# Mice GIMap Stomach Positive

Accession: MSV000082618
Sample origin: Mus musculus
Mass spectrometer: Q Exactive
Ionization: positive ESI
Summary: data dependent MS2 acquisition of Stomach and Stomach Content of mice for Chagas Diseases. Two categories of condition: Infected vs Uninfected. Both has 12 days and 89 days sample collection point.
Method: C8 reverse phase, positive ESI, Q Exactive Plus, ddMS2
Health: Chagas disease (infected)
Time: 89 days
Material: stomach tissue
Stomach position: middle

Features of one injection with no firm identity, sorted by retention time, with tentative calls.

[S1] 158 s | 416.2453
strong (>30%): 277.2156 [C18H29O2+ (C3H9NO3S lost)] 122.0251 230.1205 [C11H20NO2S+ (C10H18O3 lost)] 416.2485 [C21H38NO5S+ (precursor)] 97.0994 295.2261 [C18H31O3+ (C3H7NO2S lost)] 189.1118 [C9H17O4+] 125.0941
medium (5-30%): 171.1013 [C9H15O3+] 81.0682 55.0532 [C4H7+] 83.0838 107.0836 71.0839
ID: Ion C21H38NO5S+, likely [M+H]+ of C21H37NO5S; structure open. This scan alone may not settle the call.

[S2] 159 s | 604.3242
strong (>30%): 179.0480 76.0214 [C2H6NS+] 162.0215 [C5H8NO3S+] 457.2719 [C23H41N2O5S+ (C5H9NO4 lost)] 116.0162 [C4H6NOS+]
medium (5-30%): 372.2556 [C20H38NO3S+] 58.9951 [C2H3S+] 475.2823 [C23H43N2O6S+ (C5H7NO3 lost)] 279.2311 [C18H31O2+] 81.0697 [C6H9+] 67.0542 [C5H7+] 87.0261 [C4H7S+] 144.0110 [C5H6NO2S+] 95.0853 [C7H11+]
ID: Ion C28H50N3O9S+, likely [M+H]+ of C28H49N3O9S; structure open. Likely class: Carboxylic acids and derivatives.

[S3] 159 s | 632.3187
strong (>30%): 109.1010 [C8H13+] 67.0542 [C5H7+] 155.1062 [C9H15O2+] 307.2260 [C19H31O3+] 225.1480 [C13H21O3+] 308.0904 193.1220 [C12H17O2+] 173.1170 [C9H17O3+] 81.0334 [C5H5O+] 187.1325 [C10H19O3+] 76.0214 [C2H6NS+] 179.0481 81.0697 [C6H9+] 139.1115 [C9H15O+]
ID: Best ion formula, uncertain: C29H50N3O10S+.

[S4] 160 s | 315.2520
strong (>30%): 279.2315 [C18H31O2+ (2 H2O lost)] 81.0698 [C6H9+] 67.0543 [C5H7+] 95.0854 [C7H11+]
medium (5-30%): 93.0697 [C7H9+] 109.1010 [C8H13+] 69.0699 [C5H9+] 55.0545 [C4H7+] 79.0542 [C6H7+] 107.0854 [C8H11+] 123.1166 [C9H15+ (C9H20O4 lost)] 91.0540 [C7H7+] 121.1010 [C9H13+ (C9H22O4 lost)] 133.1011 [C10H13+ (C8H22O4 lost)]
ID: Tentatively the lipid FA 18:1;O2 (C18H34O4, [M+H]+).

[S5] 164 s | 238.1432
strong (>30%): 178.1223 [C11H16NO+ (C2H4O2 lost)] 238.1432 [C13H20NO3+ (precursor)]
medium (5-30%): 136.1119 [C9H14N+ (C4H6O3 lost)] 109.0646 [C7H9O+ (C6H11NO2 lost)]
weak (<5%): 137.0958 [C9H13O+ (C4H7NO2 lost)] 148.0753 [C9H10NO+ (C4H10O2 lost)] 119.0854 153.0197 94.0649 150.1274 108.0806 109.1010 91.0540 67.0542
ID: Ion C13H20NO3+, likely [M+H]+ of C13H19NO3; structure open. Likely class: Azoles.

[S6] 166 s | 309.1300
strong (>30%): 309.1300 [C14H22NaO6+ (precursor)]
medium (5-30%): 277.2155 67.0542 [C5H7+] 81.0697 [C6H9+] 93.0697 [C7H9+] 291.1953 95.0853 [C7H11+] 79.0541 [C6H7+] 71.0854 [C5H11+] 55.0544 [C4H7+] 107.0853 [C8H11+] 91.0540 [C7H7+] 151.1114 [C10H15O+ (C4H7NaO5 lost)] 69.0698 [C5H9+]
ID: Best ion formula, uncertain: C14H22NaO6+. Another ion of the same compound would help confirm this.

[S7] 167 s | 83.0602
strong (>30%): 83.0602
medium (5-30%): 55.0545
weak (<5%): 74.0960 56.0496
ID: Ion C4H7N2+, likely [M+H]+ of C4H6N2; structure open.

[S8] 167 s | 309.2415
strong (>30%): 67.0542 [C5H7+] 81.0697 [C6H9+] 277.2156 [C18H29O2+ (CH4O lost)] 291.1950 93.0697 [C7H9+] 95.0853 [C7H11+] 79.0541 [C6H7+] 71.0855 [C5H11+] 55.0545 [C4H7+] 107.0853 [C8H11+] 69.0699 [C5H9+] 91.0540 [C7H7+] 105.0696 [C8H9+] 109.1010 [C8H13+]
ID: Tentatively the lipid FA 18:3;O methyl ester (C19H32O3, [M+H]+).

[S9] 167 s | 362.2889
strong (>30%): 60.0445
medium (5-30%): 344.3150 67.0542 [C5H7+] 81.0697 [C6H9+] 90.0548 109.1010 [C8H13+] 95.0853 [C7H11+] 326.3046 72.0443 69.0698 [C5H9+] 55.0544 [C4H7+] 57.0701 [C4H9+] 187.1325 [C10H19O3+ (C9H21NO2 lost)] 83.0853 [C6H11+]
ID: Best ion formula, uncertain: C19H40NO5+. This scan alone may not settle the call.

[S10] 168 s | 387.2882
strong (>30%): 369.2780 [C25H37O2+ (H2O lost)] 159.1165 [C12H15+] 387.2894 [C25H39O3+ (precursor)] 81.0698 [C6H9+]
medium (5-30%): 105.0697 [C8H9+] 119.0854 [C9H11+] 147.1165 [C11H15+] 133.1010 [C10H13+] 337.2521 [C24H33O+ (CH6O2 lost)] 95.0854 [C7H11+] 93.0697 [C7H9+] 107.0853 [C8H11+] 161.1322 [C12H17+] 121.1009 [C9H13+]
ID: Likely COC(=O)CCC(C)C1CCC2C3C(O)C(O)C4CC(O)CCC4(C)C3CCC12C or a close isomer (C25H42O5, [M+H-2H2O]+). Likely class: Steroids and steroid derivatives.
Structure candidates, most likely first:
  COC(=O)CCC(C)C1CCC2C3C(O)C(O)C4CC(O)CCC4(C)C3CCC12C as [M+H-2H2O]+ (0.23)
  COC(=O)CCC(C)C1CCC2C3C(O)CC4(O)CC(O)CCC4(C)C3CCC12C as [M+H-2H2O]+ (0.08)
  COC(=O)CCC(C)C1CCC2C3CC(=O)C4CC(O)CCC4(C)C3CCC12C as [M+H-H2O]+ (0.04)
  none of these (0.65)

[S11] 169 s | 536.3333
strong (>30%): 104.1067 [C5H14NO+] 184.0730 [C5H15NO4P+] 86.0962 [C5H12N+] 124.9995 [C2H6O4P+]
medium (5-30%): 536.3307 [C26H51NO8P+ (precursor)] 60.0809 [C3H10N+] 71.0729
weak (<5%): 518.3226 [C26H49NO7P+ (H2O lost)] 98.9839 [H4O4P+] 131.0853 117.0696 56.0497 81.0697 67.0542
ID: Tentatively the lipid LPC 18:2;O (C26H50NO8P, [M+H]+).

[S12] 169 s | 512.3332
strong (>30%): 104.1066 [C5H14NO+] 184.0728 [C5H15NO4P+] 86.0961 [C5H12N+]
medium (5-30%): 124.9994 [C2H6O4P+] 512.3334 [C24H51NO8P+ (precursor)] 60.0808 [C3H10N+] 71.0728
weak (<5%): 98.9839 [H4O4P+] 494.3227 57.0336 58.0651 56.0496 69.0697 55.0544
ID: Tentatively the lipid LPC 16:0;O (C24H50NO8P, [M+H]+).

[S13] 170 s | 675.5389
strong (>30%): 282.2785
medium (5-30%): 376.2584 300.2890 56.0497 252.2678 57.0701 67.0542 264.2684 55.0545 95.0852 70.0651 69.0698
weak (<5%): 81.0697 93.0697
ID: Fragments with one fitting formula: 95.0852 C7H11+, 70.0651 C4H8N+, 69.0698 C5H9+, 67.0542 C5H7+, 57.0701 C4H9+, 56.0497 C3H6N+, 55.0545 C4H7+.

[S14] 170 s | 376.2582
strong (>30%): 376.2583 [C21H34N3O3+ (precursor)]
medium (5-30%): 57.0701 [C4H9+] 302.1854 [C17H24N3O2+ (C4H10O lost)] 209.1280 [C11H17N2O2+ (C10H17NO lost)] 292.2012 [C16H26N3O2+ (C5H8O lost)] 293.1852 [C16H25N2O3+ (C5H9N lost)] 275.1748 [C16H23N2O2+ (C5H11NO lost)]
weak (<5%): 218.1281 [C12H16N3O+ (C9H18O2 lost)] 125.0706 [C6H9N2O+] 126.0546 [C6H8NO2+] 219.1123 [C12H15N2O2+ (C9H19NO lost)] 208.1441 [C11H18N3O+ (C10H16O2 lost)] 275.0703 210.1121
ID: Likely CC(C)(C)C(=O)Nc1cc(NC(=O)C(C)(C)C)cc(NC(=O)C(C)(C)C)c1 (C21H33N3O3, [M+H]+).
Structure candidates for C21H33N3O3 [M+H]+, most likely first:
  CC(C)(C)C(=O)Nc1cc(NC(=O)C(C)(C)C)cc(NC(=O)C(C)(C)C)c1 (0.75)
  none of these (0.25)

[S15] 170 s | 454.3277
strong (>30%): 104.1066 [C5H14NO+]
medium (5-30%): 86.0961 [C5H12N+] 454.3275 [C22H49NO6P+ (precursor)] 124.9994 [C2H6O4P+] 184.0727 [C5H15NO4P+] 60.0808 [C3H10N+]
weak (<5%): 71.0728 98.9839 57.0700
ID: Probably LPC O-14:0, C22H48NO6P, as [M+H]+.
